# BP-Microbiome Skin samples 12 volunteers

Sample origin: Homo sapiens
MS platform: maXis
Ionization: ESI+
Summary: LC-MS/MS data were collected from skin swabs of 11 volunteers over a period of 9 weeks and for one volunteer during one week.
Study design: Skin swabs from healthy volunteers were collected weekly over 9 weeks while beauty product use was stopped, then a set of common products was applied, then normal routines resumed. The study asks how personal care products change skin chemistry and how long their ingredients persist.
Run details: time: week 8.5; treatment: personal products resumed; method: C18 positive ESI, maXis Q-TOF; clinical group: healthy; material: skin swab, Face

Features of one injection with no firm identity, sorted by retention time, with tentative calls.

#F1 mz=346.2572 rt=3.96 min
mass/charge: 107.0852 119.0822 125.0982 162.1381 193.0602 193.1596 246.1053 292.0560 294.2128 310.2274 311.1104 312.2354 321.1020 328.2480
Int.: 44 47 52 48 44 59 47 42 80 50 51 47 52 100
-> Tentative composition C18H36NO5+. A better scan would help confirm this. Some main peaks are unassigned, so the spectrum may be mixed.

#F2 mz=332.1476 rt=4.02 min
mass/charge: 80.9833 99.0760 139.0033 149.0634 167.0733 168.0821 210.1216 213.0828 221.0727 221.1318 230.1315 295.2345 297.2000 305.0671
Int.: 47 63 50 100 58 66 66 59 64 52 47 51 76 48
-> Tentative composition C18H22NO5+. A better scan would help confirm this. Some main peaks are unassigned, so the spectrum may be mixed.

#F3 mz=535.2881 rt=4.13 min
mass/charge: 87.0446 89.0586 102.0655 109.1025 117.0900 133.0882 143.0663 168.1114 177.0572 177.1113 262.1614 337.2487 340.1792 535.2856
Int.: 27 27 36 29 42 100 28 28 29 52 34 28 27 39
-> Small ions: 109.1025 C8H13+, 89.0586 C4H9O2+, 87.0446 C4H7O2+. Often a marker: 89.0586 (polyethylene glycol unit); isomers are possible. Formula: undetermined. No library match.

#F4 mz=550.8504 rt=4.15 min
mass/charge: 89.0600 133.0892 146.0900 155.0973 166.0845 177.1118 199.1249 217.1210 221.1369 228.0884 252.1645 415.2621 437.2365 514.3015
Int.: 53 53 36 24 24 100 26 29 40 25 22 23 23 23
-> Small ions: 89.0600 C4H9O2+. Often a marker: 89.0600 (polyethylene glycol unit); isomers are possible. Formula: undetermined. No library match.

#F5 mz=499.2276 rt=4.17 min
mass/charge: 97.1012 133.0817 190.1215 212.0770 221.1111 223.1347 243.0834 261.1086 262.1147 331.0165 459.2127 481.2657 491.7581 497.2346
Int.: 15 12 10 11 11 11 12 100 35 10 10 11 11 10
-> Tentative composition C26H36NaO8+. Another ion of the same compound would help confirm this. Confidence 0.68.
Fragment ions: 97.1012 = C7H13+ | 223.1347 = C13H19O3+ | 243.0834 = C9H16NaO6+ | 261.1086 = C13H18NaO4+

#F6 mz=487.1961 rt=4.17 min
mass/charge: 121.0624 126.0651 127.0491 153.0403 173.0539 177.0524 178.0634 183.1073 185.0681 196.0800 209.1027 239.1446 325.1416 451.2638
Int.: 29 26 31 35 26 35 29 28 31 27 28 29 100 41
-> Losses from the precursor: C6H10O5 to 325.1416. Small ions: 173.0539 C6H9N2O4+. Formula: undetermined. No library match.

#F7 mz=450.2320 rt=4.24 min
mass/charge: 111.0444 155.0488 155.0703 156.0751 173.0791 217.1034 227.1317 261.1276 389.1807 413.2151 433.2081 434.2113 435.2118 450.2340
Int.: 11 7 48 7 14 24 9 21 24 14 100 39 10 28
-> [M+NH4]+ of C20H32O10; best candidate, uncertain: 1,4,7,14,17,20-hexaoxacyclohexacosane-8,13,21,26-tetrone, O=C1CCCCC(=O)OCCOCCOC(=O)CCCCC(=O)OCCOCCO1. Class: Carboxylic acids and derivatives. Confidence 0.68.
Ranked candidates for C20H32O10 [M+NH4]+: 0.68 1,4,7,14,17,20-hexaoxacyclohexacosane-8,13,21,26-tetrone, O=C1CCCCC(=O)OCCOCCOC(=O)CCCCC(=O)OCCOCCO1 | 0.32 other
Fragment ions: 111.0444 = C6H7O2+ | 155.0488 = C11H7O+ | 155.0703 = C8H11O3+ | 173.0791 = C8H13O4+ | 389.1807 = C18H29O9+ (C2H7NO lost) | 433.2081 = C20H33O10+ (NH3 lost) | 450.2340 = C20H36NO10+ precursor

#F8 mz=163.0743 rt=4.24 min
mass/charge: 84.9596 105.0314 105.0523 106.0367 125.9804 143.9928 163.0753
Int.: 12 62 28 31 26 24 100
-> The ion is C10H11O2+. A better scan would help confirm this. Some main peaks are unassigned, so the spectrum may be mixed.
